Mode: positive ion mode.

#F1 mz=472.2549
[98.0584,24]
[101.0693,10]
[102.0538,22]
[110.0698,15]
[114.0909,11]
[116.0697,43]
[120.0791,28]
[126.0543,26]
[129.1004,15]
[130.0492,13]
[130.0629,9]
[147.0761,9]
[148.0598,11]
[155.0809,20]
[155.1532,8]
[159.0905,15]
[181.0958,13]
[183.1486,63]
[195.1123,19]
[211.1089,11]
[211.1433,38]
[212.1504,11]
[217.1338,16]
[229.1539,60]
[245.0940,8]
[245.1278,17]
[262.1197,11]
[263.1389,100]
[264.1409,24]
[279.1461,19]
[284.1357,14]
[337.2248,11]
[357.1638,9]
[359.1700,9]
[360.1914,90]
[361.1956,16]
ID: Likely formula C24H33N5O5 ([M+H]+, ion C24H34N5O5+). Estimated probability 0.79. Elutes at 5.2 min.
Peak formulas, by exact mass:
- 360.1914 C19H26N3O4+
- 357.1638 C21H25O5+
- 245.1278 C14H17N2O2+
- 245.0940 C18H13O+
- 229.1539 C11H21N2O3+
- 217.1338 C13H17N2O+
- 212.1504 C9H18N5O+
- 211.1433 C11H19N2O2+
- 195.1123 C10H15N2O2+
- 183.1486 C10H19N2O+
- 181.0958 C9H13N2O2+
- 159.0905 C10H11N2+
- 155.1532 C9H19N2+
- 155.0809 C7H11N2O2+
- 147.0761 C5H11N2O3+
- 130.0629 C9H8N+
- 130.0492 C5H8NO3+
- 129.1004 C6H13N2O+
- 126.0543 C6H8NO2+
- 116.0697 C5H10NO2+
- 114.0909 C6H12NO+
- 110.0698 C5H8N3+
- 102.0538 C4H8NO2+
- 101.0693 C4H9N2O+
- 98.0584 C5H8NO+

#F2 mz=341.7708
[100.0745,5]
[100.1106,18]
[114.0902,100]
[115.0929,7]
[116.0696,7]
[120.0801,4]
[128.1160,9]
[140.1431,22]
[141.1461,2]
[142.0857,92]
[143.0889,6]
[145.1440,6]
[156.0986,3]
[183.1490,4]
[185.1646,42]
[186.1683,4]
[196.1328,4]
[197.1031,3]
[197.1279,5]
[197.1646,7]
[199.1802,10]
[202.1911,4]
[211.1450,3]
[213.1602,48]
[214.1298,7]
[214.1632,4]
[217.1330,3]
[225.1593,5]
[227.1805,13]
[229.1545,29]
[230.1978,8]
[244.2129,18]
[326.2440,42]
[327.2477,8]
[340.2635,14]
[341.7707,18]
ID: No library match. No formula scored well. Low-mass fragments fit 140.1431 C9H18N+, 116.0696 C5H10NO2+, 100.1106 C6H14N+. Elutes at 5.2 min.

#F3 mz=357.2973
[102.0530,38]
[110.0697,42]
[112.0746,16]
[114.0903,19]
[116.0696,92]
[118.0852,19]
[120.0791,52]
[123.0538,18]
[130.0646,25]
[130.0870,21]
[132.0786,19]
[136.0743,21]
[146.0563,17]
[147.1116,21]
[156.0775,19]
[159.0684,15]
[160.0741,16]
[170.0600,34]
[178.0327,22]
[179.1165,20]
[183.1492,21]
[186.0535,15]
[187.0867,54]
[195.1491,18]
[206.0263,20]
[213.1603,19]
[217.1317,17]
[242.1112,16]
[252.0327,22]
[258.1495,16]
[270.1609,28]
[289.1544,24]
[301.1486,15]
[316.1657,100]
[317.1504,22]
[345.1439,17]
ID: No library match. No formula scored well. Low-mass fragments fit 118.0852 C5H12NO2+, 116.0696 C5H10NO2+, 102.0530 C4H8NO2+. Elutes at 5.2 min.

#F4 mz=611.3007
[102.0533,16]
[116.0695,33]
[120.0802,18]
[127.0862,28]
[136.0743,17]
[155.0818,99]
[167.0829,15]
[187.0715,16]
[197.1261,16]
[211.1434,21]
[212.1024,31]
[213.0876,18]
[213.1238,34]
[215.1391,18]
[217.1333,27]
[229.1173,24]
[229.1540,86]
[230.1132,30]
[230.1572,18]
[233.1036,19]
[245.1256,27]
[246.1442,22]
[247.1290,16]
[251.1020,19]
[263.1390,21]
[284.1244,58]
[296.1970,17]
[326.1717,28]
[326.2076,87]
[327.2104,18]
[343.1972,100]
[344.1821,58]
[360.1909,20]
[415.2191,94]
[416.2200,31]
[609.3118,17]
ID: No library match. No formula scored well. Low-mass fragments fit 116.0695 C5H10NO2+, 102.0533 C4H8NO2+. Elutes at 5.3 min.

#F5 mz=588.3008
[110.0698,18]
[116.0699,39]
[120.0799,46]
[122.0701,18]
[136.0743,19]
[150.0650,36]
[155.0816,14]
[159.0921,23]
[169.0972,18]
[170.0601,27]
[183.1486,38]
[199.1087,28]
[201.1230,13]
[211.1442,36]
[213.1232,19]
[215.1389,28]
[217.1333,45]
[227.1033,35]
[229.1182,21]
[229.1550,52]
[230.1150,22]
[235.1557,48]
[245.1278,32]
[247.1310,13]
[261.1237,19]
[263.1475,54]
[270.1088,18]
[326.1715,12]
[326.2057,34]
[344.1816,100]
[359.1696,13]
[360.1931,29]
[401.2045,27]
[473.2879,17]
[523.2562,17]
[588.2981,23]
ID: Likely formula C29H41N5O8 ([M+H]+, ion C29H42N5O8+). Likely class: Polypeptides. A better scan would help confirm this. Estimated probability 0.90. Elutes at 5.3 min.
Ranked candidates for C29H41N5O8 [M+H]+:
- CC(C)C(NC(=O)C(CCC(=O)O)NC(=O)C1CCCN1C(=O)C(Cc1ccccc1)NC(=O)C1CCCN1)C(=O)O (in silico): 14%
- other: 86%
Peak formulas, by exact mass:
- 588.2981 C29H42N5O8+ precursor
- 523.2562 C28H35N4O6+ (CH7NO2 lost)
- 247.1310 C15H19O3+
- 245.1278 C14H17N2O2+
- 235.1557 C12H19N4O+
- 230.1150 C14H16NO2+
- 229.1182 C10H17N2O4+
- 217.1333 C13H17N2O+
- 215.1389 C10H19N2O3+
- 213.1232 C10H17N2O3+
- 211.1442 C11H19N2O2+
- 201.1230 C9H17N2O3+
- 183.1486 C10H19N2O+
- 170.0601 C11H8NO+
- 169.0972 C8H13N2O2+
- 159.0921 C10H11N2+
- 155.0816 C7H11N2O2+
- 150.0650 C7H8N3O+
- 136.0743 C8H10NO+
- 122.0701 C6H8N3+
- 116.0699 C5H10NO2+
- 110.0698 C5H8N3+

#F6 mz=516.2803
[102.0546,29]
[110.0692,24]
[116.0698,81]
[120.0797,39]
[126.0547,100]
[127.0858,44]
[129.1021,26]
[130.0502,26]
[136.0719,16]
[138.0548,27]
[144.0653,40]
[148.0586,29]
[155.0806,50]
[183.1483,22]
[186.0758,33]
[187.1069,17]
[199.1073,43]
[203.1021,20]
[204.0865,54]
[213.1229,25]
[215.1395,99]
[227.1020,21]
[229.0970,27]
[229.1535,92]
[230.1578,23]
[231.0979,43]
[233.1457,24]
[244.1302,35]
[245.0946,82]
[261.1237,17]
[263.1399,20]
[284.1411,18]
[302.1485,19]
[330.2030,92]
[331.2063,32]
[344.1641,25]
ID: Tentative composition C26H38N5O6+. Estimated probability 0.51. Elutes at 5.3 min.
Peak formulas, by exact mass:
- 344.1641 C23H22NO2+
- 302.1485 C16H20N3O3+
- 284.1411 C16H18N3O2+
- 245.0946 C18H13O+
- 233.1457 C10H21N2O4+
- 229.1535 C11H21N2O3+
- 229.0970 C13H13N2O2+
- 227.1020 C10H15N2O4+
- 213.1229 C10H17N2O3+
- 203.1021 C8H15N2O4+
- 199.1073 C9H15N2O3+
- 187.1069 C8H15N2O3+
- 183.1483 C10H19N2O+
- 155.0806 C7H11N2O2+
- 148.0586 C5H10NO4+
- 144.0653 C6H10NO3+
- 138.0548 C7H8NO2+
- 136.0719 C3H10N3O3+
- 130.0502 C5H8NO3+
- 129.1021 C6H13N2O+
- 127.0858 C6H11N2O+
- 126.0547 C6H8NO2+
- 116.0698 C5H10NO2+
- 110.0692 C5H8N3+
- 102.0546 C4H8NO2+

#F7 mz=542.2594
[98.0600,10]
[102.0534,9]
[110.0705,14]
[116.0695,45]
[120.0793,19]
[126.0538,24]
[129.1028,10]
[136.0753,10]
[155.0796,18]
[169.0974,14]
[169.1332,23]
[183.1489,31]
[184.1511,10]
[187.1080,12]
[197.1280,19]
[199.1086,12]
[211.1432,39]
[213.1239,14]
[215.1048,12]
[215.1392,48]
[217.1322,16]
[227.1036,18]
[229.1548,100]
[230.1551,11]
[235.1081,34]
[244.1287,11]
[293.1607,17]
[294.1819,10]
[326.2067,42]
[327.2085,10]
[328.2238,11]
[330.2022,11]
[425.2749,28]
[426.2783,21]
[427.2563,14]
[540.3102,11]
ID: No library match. No formula scored well. Low-mass fragments fit 116.0695 C5H10NO2+, 102.0534 C4H8NO2+. Elutes at 5.3 min.

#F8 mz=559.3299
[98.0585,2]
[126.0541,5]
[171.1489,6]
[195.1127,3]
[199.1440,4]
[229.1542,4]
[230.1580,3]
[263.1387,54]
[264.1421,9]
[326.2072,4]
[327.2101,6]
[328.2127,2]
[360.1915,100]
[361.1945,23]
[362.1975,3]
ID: [M+H]+ of C29H43N5O6; a weak lead is CC(C)C(N)C(=O)NC(C(=O)N1CCCC1C(=O)N1CCCC1C(=O)NC(Cc1ccccc1)C(=O)O)C(C)C or something close to it. What was isolated is the M+1 isotope of that ion. Estimated probability 0.61. Elutes at 5.3 min.

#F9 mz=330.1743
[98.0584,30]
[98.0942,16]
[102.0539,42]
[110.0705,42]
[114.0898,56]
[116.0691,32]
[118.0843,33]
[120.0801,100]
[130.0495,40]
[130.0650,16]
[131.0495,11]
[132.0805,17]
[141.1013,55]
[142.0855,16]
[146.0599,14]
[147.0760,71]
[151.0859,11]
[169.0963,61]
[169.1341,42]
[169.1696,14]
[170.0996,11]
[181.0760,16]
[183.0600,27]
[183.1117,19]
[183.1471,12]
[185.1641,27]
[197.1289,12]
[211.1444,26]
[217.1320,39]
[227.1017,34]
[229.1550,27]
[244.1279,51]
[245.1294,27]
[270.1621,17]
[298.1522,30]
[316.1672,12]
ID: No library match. No formula scored well. Low-mass fragments fit 118.0843 C5H12NO2+, 116.0691 C5H10NO2+, 102.0539 C4H8NO2+, 98.0942 C6H12N+. Elutes at 5.3 min.

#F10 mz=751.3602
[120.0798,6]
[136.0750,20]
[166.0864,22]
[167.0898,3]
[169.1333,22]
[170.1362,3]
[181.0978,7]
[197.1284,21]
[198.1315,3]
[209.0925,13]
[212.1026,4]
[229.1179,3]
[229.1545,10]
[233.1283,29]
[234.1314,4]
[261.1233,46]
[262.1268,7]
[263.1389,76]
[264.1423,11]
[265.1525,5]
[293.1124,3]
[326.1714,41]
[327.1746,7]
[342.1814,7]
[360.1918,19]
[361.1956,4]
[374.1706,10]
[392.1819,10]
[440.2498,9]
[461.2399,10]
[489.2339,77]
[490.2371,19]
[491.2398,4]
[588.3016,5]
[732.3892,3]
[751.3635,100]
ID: Likely CC(C)C(NC(=O)C1CCCN1C(=O)C(N)Cc1ccc(O)cc1)C(=O)NC(CCC(=O)O)C(=O)N1CCCC1C(=O)NC(Cc1ccccc1)C(=O)O or a close isomer (C38H50N6O10, [M+H]+). Likely class: Carboxylic acids and derivatives. Estimated probability 0.78. Elutes at 5.4 min.
Ranked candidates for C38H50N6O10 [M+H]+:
- CC(C)C(NC(=O)C1CCCN1C(=O)C(N)Cc1ccc(O)cc1)C(=O)NC(CCC(=O)O)C(=O)N1CCCC1C(=O)NC(Cc1ccccc1)C(=O)O: 78%
- other: 22%
Peak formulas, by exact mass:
- 751.3635 C38H51N6O10+ precursor
- 265.1525 C14H21N2O3+
- 229.1545 C11H21N2O3+
- 212.1026 C9H14N3O3+
- 197.1284 C10H17N2O2+
- 181.0978 C9H13N2O2+
- 169.1333 C9H17N2O+
- 166.0864 C9H12NO2+
- 136.0750 C8H10NO+

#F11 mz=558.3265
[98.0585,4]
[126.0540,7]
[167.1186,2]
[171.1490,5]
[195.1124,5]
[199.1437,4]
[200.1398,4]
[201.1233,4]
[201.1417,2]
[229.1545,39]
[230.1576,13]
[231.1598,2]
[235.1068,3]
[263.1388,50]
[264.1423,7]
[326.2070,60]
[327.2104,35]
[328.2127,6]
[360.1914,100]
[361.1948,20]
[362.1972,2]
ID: [M+H]+ of C29H43N5O6; a weak lead is CC(C)C(N)C(=O)NC(C(=O)N1CCCC1C(=O)N1CCCC1C(=O)NC(Cc1ccccc1)C(=O)O)C(C)C or something close to it. Likely class: Polypeptides. Estimated probability 0.62. Elutes at 5.4 min.
Ranked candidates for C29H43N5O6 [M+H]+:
- CC(C)C(N)C(=O)NC(C(=O)N1CCCC1C(=O)N1CCCC1C(=O)NC(Cc1ccccc1)C(=O)O)C(C)C: 62%
- other: 38%
Peak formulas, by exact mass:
- 360.1914 C19H26N3O4+
- 229.1545 C11H21N2O3+
- 201.1233 C9H17N2O3+
- 199.1437 C10H19N2O2+
- 195.1124 C10H15N2O2+
- 171.1490 C9H19N2O+
- 126.0540 C6H8NO2+

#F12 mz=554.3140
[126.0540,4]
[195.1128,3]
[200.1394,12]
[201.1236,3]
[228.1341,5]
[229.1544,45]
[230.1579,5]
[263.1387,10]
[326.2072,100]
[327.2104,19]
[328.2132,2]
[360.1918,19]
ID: Likely formula C26H43N5O8 ([M+H]+, ion C26H44N5O8+). Likely class: Polypeptides. A better scan would help confirm this. Estimated probability 0.86. Elutes at 5.4 min.
Ranked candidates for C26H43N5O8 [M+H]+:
- CCC(C)C(NC(=O)C1CCCN1C(=O)C1CCCN1C(=O)C(NC(=O)C(N)CC(=O)O)C(C)CC)C(=O)O (in silico): 7%
- CCC(C)C(NC(=O)C(N)CC(=O)O)C(=O)N1CCCC1C(=O)N1CCCC1C(=O)NC(CC(C)C)C(=O)O (in silico): 3%
- other: 90%
Peak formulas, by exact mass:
- 229.1544 C11H21N2O3+
- 228.1341 C10H18N3O3+
- 200.1394 C9H18N3O2+

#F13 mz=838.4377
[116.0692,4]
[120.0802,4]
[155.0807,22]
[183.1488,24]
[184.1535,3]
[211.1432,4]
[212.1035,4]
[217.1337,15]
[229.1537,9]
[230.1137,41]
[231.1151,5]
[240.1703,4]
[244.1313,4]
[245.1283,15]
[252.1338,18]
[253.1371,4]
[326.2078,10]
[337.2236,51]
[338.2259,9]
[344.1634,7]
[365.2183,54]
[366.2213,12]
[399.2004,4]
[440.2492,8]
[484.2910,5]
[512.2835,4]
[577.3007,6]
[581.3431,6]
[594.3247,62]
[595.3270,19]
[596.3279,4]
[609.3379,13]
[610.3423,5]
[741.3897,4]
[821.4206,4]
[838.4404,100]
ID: [M+H]+ of C41H59N9O10; a weak lead is CCC(C)C(NC(=O)C1CCCN1C(=O)CNC(=O)C1CCCN1C(=O)C(Cc1ccccc1)NC(=O)C1CCCN1)C(=O)N1CCCC1C(=O)NC(CC(N)=O)C(=O)O or something close to it. Likely class: Peptidomimetics. Estimated probability 0.51. Elutes at 5.4 min.
Ranked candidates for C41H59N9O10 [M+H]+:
- CCC(C)C(NC(=O)C1CCCN1C(=O)CNC(=O)C1CCCN1C(=O)C(Cc1ccccc1)NC(=O)C1CCCN1)C(=O)N1CCCC1C(=O)NC(CC(N)=O)C(=O)O: 51%
- CC(C)CC(NC(=O)C1CCCN1C(=O)CNC(=O)C1CCCN1C(=O)C(Cc1ccccc1)NC(=O)C1CCCN1)C(=O)N1CCCC1C(=O)NC(CC(N)=O)C(=O)O (in silico): 5%
- other: 44%
Peak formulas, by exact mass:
- 838.4404 C41H60N9O10+ precursor
- 821.4206 C41H57N8O10+ (NH3 lost)
- 741.3897 C36H53N8O9+ (C5H7NO lost)
- 240.1703 C12H22N3O2+
- 229.1537 C11H21N2O3+
- 217.1337 C13H17N2O+
- 211.1432 C11H19N2O2+
- 183.1488 C10H19N2O+
- 155.0807 C7H11N2O2+
- 116.0692 C5H10NO2+

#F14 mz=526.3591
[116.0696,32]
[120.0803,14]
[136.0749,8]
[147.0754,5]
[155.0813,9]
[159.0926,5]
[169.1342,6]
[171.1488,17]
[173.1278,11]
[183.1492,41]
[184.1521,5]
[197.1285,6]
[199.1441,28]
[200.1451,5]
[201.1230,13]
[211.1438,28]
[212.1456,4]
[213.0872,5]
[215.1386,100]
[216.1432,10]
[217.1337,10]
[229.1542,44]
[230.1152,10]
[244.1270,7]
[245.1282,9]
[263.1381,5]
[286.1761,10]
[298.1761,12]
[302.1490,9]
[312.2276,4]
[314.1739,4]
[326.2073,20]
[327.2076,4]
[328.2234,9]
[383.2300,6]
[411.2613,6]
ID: Likely formula C26H47N5O6 ([M+H]+, ion C26H48N5O6+). Estimated probability 0.74. Elutes at 5.5 min.
Peak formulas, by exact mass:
- 328.2234 C16H30N3O4+
- 326.2073 C16H28N3O4+
- 312.2276 C16H30N3O3+
- 298.1761 C14H24N3O4+
- 263.1381 C14H19N2O3+
- 244.1270 C10H18N3O4+
- 230.1152 C14H16NO2+
- 229.1542 C11H21N2O3+
- 217.1337 C13H17N2O+
- 215.1386 C10H19N2O3+
- 213.0872 C9H13N2O4+
- 211.1438 C11H19N2O2+
- 201.1230 C9H17N2O3+
- 199.1441 C10H19N2O2+
- 197.1285 C10H17N2O2+
- 183.1492 C10H19N2O+
- 173.1278 C8H17N2O2+
- 171.1488 C9H19N2O+
- 169.1342 C9H17N2O+
- 159.0926 C10H11N2+
- 155.0813 C7H11N2O2+
- 147.0754 C5H11N2O3+
- 136.0749 C8H10NO+
- 116.0696 C5H10NO2+

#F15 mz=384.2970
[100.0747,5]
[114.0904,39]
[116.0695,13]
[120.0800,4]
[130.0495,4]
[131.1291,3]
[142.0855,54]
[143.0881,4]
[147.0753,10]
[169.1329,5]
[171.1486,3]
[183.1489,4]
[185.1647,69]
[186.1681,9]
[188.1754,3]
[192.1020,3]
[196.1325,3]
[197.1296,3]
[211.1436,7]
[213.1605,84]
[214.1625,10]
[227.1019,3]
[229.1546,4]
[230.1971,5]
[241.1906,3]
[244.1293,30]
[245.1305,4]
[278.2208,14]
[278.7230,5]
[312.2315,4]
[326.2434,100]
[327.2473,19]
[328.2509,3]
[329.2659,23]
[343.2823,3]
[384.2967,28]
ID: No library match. Ranked ion formulas (unconfirmed): C24H38N3O+, score 0.15. Low-mass fragments fit 116.0695 C5H10NO2+. Elutes at 5.5 min.

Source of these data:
Organism: Photorhabdus or Xenorhabdus
Instrument: impact
Preparation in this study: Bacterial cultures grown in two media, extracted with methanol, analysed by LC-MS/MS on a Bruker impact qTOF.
Material: bacterial culture extract
Extract: methanol
Method: Bruker impact qTOF LC-MS/MS
Dataset: PhotoXeno Thai screen
Tags: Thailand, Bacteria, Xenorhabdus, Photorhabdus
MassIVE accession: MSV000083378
